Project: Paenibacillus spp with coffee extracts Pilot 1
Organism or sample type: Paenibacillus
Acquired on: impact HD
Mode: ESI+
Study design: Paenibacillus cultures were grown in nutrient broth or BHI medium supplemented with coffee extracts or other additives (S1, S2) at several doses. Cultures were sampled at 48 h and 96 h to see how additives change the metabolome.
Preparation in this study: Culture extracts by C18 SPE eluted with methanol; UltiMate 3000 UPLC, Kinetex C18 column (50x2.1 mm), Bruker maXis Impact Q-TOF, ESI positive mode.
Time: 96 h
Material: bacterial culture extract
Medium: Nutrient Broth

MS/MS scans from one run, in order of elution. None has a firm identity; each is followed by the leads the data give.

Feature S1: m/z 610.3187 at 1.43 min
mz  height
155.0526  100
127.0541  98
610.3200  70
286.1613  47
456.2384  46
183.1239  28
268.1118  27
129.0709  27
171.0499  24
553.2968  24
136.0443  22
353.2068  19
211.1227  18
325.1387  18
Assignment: By mass alone: 127.0541 C10H7+.

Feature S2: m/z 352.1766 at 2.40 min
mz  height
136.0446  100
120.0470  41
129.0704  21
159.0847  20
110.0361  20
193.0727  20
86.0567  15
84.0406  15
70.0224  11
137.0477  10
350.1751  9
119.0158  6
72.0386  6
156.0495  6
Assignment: By mass alone: 129.0704 C10H9+.

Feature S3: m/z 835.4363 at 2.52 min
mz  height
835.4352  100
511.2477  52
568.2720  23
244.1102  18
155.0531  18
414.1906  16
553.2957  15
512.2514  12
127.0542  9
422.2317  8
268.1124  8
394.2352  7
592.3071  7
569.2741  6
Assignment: By mass alone: 127.0542 C10H7+.
